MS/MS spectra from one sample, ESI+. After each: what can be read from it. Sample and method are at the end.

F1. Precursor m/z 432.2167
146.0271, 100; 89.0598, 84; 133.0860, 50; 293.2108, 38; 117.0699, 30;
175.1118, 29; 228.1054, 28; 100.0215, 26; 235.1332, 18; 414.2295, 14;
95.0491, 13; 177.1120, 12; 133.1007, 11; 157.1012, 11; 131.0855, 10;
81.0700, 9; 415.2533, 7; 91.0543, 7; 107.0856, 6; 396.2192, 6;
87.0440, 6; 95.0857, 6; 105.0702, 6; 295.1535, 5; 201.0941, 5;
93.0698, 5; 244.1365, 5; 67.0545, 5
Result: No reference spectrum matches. Candidate ion formulas, none certain: C19H34N3O6S+ 0.08. Small ions: 157.1012 C12H13+, 131.0855 C10H11+, 117.0699 C9H9+, 107.0856 C8H11+, 105.0702 C8H9+, 95.0857 C7H11+, 95.0491 C6H7O+, 93.0698 C7H9+, 91.0543 C7H7+, 89.0598 C4H9O2+, 87.0440 C4H7O2+, 81.0700 C6H9+, 67.0545 C5H7+. Retention time: 4.4 min.

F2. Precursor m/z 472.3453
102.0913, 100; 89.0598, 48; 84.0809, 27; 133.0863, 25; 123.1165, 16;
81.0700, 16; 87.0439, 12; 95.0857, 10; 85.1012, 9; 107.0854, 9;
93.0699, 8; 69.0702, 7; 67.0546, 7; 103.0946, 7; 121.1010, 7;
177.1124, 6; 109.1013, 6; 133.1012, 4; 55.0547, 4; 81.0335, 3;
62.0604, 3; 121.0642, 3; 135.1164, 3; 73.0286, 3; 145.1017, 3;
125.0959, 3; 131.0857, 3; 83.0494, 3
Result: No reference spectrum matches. Formula: undetermined. Small ions: 123.1165 C9H15+, 121.1010 C9H13+, 109.1013 C8H13+, 107.0854 C8H11+, 102.0913 C5H12NO+, 95.0857 C7H11+, 93.0699 C7H9+, 89.0598 C4H9O2+, 87.0439 C4H7O2+, 85.1012 C6H13+, 84.0809 C5H10N+, 81.0700 C6H9+, 69.0702 C5H9+, 67.0546 C5H7+. Retention time: 4.7 min.

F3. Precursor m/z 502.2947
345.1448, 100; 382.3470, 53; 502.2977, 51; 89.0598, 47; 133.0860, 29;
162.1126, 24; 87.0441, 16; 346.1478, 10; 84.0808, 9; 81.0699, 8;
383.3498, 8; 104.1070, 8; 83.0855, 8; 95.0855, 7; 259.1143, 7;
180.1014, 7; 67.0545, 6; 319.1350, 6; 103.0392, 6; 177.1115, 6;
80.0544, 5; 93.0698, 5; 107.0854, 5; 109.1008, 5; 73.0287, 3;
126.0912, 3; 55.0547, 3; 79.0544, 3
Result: Tentative composition C27H45NNaO4S+. This ion alone may not settle the call. Retention time: 4.2 min.

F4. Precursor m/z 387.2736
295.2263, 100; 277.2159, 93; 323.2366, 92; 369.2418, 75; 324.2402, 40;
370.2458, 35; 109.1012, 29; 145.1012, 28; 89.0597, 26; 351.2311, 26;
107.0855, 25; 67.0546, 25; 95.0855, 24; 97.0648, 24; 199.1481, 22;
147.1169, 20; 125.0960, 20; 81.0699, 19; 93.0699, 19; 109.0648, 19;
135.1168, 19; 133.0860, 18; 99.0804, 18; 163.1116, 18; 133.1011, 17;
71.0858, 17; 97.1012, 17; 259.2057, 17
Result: C21H39O6+; most likely C21H38O6 as [M+H]+. No structure assigned. Estimated probability 0.90. Retention time: 4.5 min.
Peaks:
  295.2263 C18H31O3+ (C3H8O3 lost)
  277.2159 C18H29O2+
  259.2057 C18H27O+
  199.1481 C15H19+
  163.1116 C11H15O+
  147.1169 C11H15+
  145.1012 C11H13+
  135.1168 C10H15+
  125.0960 C8H13O+
  109.1012 C8H13+
  109.0648 C7H9O+
  107.0855 C8H11+
  99.0804 C6H11O+
  97.1012 C7H13+
  97.0648 C6H9O+
  95.0855 C7H11+
  93.0699 C7H9+
  81.0699 C6H9+
  71.0858 C5H11+
  67.0546 C5H7+

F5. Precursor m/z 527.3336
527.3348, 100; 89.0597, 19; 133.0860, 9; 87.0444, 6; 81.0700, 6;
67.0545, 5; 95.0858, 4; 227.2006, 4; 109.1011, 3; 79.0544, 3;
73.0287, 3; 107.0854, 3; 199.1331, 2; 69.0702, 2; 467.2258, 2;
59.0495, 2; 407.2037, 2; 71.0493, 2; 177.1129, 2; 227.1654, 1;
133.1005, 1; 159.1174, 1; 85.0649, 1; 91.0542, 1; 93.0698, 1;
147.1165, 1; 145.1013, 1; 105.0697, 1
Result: Tentative composition C30H48NaO6+. Estimated probability 0.80. Retention time: 4.6 min.
Peaks:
  527.3348 C30H48NaO6+ precursor
  227.2006 C14H27O2+
  199.1331 C11H19O3+
  159.1174 C12H15+
  147.1165 C11H15+
  145.1013 C11H13+
  109.1011 C8H13+
  107.0854 C8H11+
  105.0697 C8H9+
  95.0858 C7H11+
  93.0698 C7H9+
  91.0542 C7H7+
  87.0444 C4H7O2+
  85.0649 C5H9O+
  81.0700 C6H9+
  79.0544 C6H7+
  73.0287 C3H5O2+
  71.0493 C4H7O+
  69.0702 C5H9+
  67.0545 C5H7+
  59.0495 C3H7O+

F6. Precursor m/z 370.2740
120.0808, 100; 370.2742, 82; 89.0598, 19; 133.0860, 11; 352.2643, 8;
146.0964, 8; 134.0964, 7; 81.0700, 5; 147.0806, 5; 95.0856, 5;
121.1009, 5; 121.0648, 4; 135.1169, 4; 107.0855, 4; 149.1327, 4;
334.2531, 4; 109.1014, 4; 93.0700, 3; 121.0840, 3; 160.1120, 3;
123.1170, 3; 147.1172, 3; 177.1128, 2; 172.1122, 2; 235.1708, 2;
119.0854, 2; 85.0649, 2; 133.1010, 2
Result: C24H36NO2+; most likely C24H35NO2 as [M+H]+. No structure assigned. Estimated probability 0.84. Retention time: 4.8 min.
Peaks:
  370.2742 C24H36NO2+ precursor
  352.2643 C24H34NO+ (H2O lost)
  147.0806 C10H11O+
  146.0964 C10H12N+
  135.1169 C10H15+
  134.0964 C9H12N+
  121.1009 C9H13+
  121.0648 C8H9O+
  120.0808 C8H10N+
  107.0855 C8H11+
  95.0856 C7H11+
  81.0700 C6H9+

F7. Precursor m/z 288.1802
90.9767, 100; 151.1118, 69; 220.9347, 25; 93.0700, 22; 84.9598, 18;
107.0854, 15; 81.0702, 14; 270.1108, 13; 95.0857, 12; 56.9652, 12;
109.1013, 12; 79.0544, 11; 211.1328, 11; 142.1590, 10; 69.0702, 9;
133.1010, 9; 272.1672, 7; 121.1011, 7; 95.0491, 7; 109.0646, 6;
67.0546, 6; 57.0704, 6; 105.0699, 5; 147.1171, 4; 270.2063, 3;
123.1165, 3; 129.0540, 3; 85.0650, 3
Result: C14H26NO5+; most likely C14H22O5 as [M+NH4]+. No structure assigned. Some main peaks are unassigned, so the spectrum may be mixed. Retention time: 4.3 min.

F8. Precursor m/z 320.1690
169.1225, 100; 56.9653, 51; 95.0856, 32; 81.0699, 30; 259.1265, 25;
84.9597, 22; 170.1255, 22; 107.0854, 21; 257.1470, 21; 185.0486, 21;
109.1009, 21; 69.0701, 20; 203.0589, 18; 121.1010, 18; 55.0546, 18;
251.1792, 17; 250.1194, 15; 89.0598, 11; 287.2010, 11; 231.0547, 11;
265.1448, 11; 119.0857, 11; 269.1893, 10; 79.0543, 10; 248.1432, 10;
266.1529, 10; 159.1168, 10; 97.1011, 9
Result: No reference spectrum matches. Formula: undetermined. Small ions: 169.1225 C10H17O2+, 159.1168 C12H15+, 121.1010 C9H13+, 119.0857 C9H11+, 109.1009 C8H13+, 107.0854 C8H11+, 97.1011 C7H13+, 95.0856 C7H11+, 89.0598 C4H9O2+, 81.0699 C6H9+, 79.0543 C6H7+, 69.0701 C5H9+, 55.0546 C4H7+. Retention time: 4.6 min.

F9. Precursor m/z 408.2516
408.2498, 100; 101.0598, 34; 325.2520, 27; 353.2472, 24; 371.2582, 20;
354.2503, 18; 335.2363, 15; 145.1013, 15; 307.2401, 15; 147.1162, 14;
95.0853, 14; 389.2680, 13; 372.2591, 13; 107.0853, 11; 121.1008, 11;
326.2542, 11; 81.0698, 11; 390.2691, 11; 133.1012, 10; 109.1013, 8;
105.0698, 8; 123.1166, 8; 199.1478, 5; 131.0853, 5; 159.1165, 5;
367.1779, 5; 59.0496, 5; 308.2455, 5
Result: Tentative composition C24H35NNaO3+. This ion alone may not settle the call. Estimated probability 0.58. Retention time: 4.5 min.
Peaks:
  408.2498 C24H35NNaO3+ precursor
  371.2582 C24H35O3+ (NNa lost)
  353.2472 C24H33O2+ (H2NNaO lost)
  335.2363 C24H31O+ (H4NNaO2 lost)
  325.2520 C23H33O+ (CH2NNaO2 lost)
  199.1478 C15H19+
  159.1165 C12H15+
  147.1162 C11H15+
  145.1013 C11H13+
  131.0853 C10H11+
  123.1166 C9H15+
  121.1008 C9H13+
  109.1013 C8H13+
  107.0853 C8H11+
  105.0698 C8H9+
  101.0598 C5H9O2+
  95.0853 C7H11+
  81.0698 C6H9+
  59.0496 C3H7O+

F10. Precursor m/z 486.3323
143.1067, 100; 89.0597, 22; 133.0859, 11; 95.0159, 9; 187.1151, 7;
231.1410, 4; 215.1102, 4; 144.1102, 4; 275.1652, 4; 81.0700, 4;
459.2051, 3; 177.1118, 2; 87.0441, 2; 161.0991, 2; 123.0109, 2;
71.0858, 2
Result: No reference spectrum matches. Formula: undetermined. Small ions: 143.1067 C8H15O2+, 89.0597 C4H9O2+. Retention time: 4.4 min.

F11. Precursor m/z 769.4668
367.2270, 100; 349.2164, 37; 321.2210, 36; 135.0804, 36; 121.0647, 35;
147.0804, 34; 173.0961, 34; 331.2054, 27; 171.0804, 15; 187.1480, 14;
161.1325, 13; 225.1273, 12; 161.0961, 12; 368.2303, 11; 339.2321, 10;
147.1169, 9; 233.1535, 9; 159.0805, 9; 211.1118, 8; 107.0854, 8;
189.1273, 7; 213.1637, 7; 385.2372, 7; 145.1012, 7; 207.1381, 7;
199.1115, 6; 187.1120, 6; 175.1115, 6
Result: Tentative composition C48H65O8+. Estimated probability 0.82. Retention time: 4.9 min.
Peaks:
  385.2372 C24H33O4+
  367.2270 C24H31O3+
  349.2164 C24H29O2+
  339.2321 C23H31O2+
  331.2054 C24H27O+
  321.2210 C23H29O+
  233.1535 C15H21O2+
  225.1273 C16H17O+
  213.1637 C16H21+
  211.1118 C15H15O+
  207.1381 C13H19O2+
  199.1115 C14H15O+
  189.1273 C13H17O+
  187.1480 C14H19+
  187.1120 C13H15O+
  175.1115 C12H15O+
  173.0961 C12H13O+
  171.0804 C12H11O+
  161.1325 C12H17+
  161.0961 C11H13O+
  159.0805 C11H11O+
  147.1169 C11H15+
  147.0804 C10H11O+
  145.1012 C11H13+
  135.0804 C9H11O+
  121.0647 C8H9O+
  107.0854 C8H11+

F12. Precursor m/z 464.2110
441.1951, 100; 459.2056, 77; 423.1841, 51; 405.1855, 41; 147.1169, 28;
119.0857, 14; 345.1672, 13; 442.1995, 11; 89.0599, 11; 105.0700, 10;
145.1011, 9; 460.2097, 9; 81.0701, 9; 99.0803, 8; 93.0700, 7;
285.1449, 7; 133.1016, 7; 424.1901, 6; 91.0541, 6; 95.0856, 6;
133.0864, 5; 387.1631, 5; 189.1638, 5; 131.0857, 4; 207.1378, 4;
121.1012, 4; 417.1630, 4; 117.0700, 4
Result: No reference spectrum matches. Formula: undetermined. Small ions: 147.1169 C11H15+, 145.1011 C11H13+, 119.0857 C9H11+, 105.0700 C8H9+, 99.0803 C6H11O+, 95.0856 C7H11+, 93.0700 C7H9+, 91.0541 C7H7+, 89.0599 C4H9O2+, 81.0701 C6H9+. Retention time: 4.9 min.

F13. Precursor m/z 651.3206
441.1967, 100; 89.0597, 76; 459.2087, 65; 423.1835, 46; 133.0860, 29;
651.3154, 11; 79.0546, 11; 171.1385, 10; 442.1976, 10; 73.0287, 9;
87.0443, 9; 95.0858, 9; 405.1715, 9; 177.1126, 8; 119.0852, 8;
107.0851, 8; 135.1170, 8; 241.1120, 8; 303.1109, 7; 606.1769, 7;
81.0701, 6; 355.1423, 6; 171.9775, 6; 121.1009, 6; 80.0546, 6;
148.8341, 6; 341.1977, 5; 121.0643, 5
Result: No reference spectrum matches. Formula: undetermined. Small ions: 171.1385 C10H19O2+, 135.1170 C10H15+, 121.1009 C9H13+, 119.0852 C9H11+, 107.0851 C8H11+, 95.0858 C7H11+, 89.0597 C4H9O2+, 87.0443 C4H7O2+, 81.0701 C6H9+, 79.0546 C6H7+, 73.0287 C3H5O2+. Retention time: 4.9 min.

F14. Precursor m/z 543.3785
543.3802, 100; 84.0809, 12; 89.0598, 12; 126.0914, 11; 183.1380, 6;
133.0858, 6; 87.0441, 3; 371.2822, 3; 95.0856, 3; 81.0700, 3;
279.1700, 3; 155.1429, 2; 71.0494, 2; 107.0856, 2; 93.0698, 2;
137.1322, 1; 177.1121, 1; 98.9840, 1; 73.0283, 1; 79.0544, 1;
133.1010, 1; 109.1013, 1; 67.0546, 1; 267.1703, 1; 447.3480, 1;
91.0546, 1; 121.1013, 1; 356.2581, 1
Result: Tentative composition C32H51N2O5+. Estimated probability 0.68. Retention time: 4.6 min.
Peaks:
  543.3802 C32H51N2O5+ precursor
  447.3480 C28H47O4+ (C4H4N2O lost)
  371.2822 C24H37NO2+•
  356.2581 C23H34NO2+
  279.1700 C15H23N2O3+
  267.1703 C14H23N2O3+
  183.1380 C11H19O2+
  155.1429 C10H19O+
  137.1322 C10H17+
  126.0914 C7H12NO+
  121.1013 C9H13+
  109.1013 C8H13+
  107.0856 C8H11+
  95.0856 C7H11+
  93.0698 C7H9+
  91.0546 C7H7+
  87.0441 C4H7O2+
  84.0809 C5H10N+
  81.0700 C6H9+
  79.0544 C6H7+
  73.0283 C3H5O2+
  71.0494 C4H7O+
  67.0546 C5H7+

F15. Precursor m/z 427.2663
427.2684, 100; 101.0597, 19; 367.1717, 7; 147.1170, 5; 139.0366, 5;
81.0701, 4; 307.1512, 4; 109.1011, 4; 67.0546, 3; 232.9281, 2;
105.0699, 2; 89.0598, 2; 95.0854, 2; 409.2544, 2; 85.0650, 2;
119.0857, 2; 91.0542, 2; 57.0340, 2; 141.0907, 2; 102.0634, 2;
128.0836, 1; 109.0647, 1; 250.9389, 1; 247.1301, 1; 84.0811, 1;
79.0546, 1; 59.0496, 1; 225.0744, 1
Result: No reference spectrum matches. Formula: undetermined. Small ions: 147.1170 C11H15+, 119.0857 C9H11+, 109.1011 C8H13+, 109.0647 C7H9O+, 105.0699 C8H9+, 101.0597 C5H9O2+, 95.0854 C7H11+, 91.0542 C7H7+, 89.0598 C4H9O2+, 85.0650 C5H9O+, 84.0811 C5H10N+, 81.0701 C6H9+, 79.0546 C6H7+, 67.0546 C5H7+, 59.0496 C3H7O+, 57.0340 C3H5O+. Retention time: 4.5 min.

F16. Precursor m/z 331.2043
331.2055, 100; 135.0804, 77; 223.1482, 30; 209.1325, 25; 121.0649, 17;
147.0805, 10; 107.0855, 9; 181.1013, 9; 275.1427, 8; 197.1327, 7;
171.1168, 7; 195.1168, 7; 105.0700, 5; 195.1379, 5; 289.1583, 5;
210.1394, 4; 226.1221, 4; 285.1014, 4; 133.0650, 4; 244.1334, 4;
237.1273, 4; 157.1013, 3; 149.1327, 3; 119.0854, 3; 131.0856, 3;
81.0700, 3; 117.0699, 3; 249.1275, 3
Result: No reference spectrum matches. Candidate ion formulas, none certain: C16H31N2O3S+ 0.49; C24H27O+ 0.28. Small ions: 171.1168 C13H15+, 135.0804 C9H11O+, 121.0649 C8H9O+, 107.0855 C8H11+, 105.0700 C8H9+. Retention time: 4.9 min.

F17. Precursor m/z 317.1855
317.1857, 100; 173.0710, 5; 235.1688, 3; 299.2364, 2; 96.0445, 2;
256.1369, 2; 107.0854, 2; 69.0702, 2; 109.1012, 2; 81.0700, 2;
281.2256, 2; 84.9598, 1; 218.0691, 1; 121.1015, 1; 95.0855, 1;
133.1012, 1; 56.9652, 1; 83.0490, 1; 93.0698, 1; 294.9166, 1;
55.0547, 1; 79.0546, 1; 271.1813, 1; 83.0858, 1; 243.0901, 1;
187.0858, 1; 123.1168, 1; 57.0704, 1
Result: Tentative composition C18H25N2O3+. Estimated probability 0.75. Retention time: 4.3 min.
Peaks:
  317.1857 C18H25N2O3+ precursor
  271.1813 C17H23N2O+ (CH2O2 lost)
  235.1688 C15H23O2+ (C3H2N2O lost)
  218.0691 C11H10N2O3+•
  187.0858 C11H11N2O+
  173.0710 C10H9N2O+
  123.1168 C9H15+
  121.1015 C9H13+
  109.1012 C8H13+
  107.0854 C8H11+
  96.0445 C5H6NO+
  95.0855 C7H11+
  93.0698 C7H9+
  83.0858 C6H11+
  83.0490 C5H7O+
  81.0700 C6H9+
  79.0546 C6H7+
  69.0702 C5H9+
  57.0704 C4H9+
  55.0547 C4H7+

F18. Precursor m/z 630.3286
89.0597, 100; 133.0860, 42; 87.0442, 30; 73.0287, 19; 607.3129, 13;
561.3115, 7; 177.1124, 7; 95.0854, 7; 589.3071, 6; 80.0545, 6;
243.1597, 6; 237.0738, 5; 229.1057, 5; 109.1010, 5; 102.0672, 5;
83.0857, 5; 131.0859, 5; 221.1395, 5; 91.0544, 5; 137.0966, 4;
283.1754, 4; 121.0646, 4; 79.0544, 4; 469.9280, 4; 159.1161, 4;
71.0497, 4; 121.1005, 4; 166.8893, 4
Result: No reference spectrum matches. Formula: undetermined. Small ions: 95.0854 C7H11+, 89.0597 C4H9O2+, 87.0442 C4H7O2+, 73.0287 C3H5O2+. Retention time: 4.6 min.

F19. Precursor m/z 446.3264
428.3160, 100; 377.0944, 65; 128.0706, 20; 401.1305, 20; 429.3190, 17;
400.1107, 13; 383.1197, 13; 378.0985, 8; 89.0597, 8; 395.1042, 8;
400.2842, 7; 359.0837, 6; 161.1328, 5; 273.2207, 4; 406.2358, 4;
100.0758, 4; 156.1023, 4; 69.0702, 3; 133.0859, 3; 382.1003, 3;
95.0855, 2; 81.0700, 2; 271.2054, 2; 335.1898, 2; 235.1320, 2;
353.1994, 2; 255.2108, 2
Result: Ion formula C27H44NO4+; adduct and structure open. Retention time: 4.4 min.

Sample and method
Source: Homo sapiens
Mass spectrometer: Q Exactive
Study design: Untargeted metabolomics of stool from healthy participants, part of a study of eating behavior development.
Extract: ethanol-water (9:1)
Material: stool
Method: C18 RP-UHPLC, Q Exactive, positive mode
Clinical group: healthy
Data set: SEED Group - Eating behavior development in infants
Keywords: Metabolomics
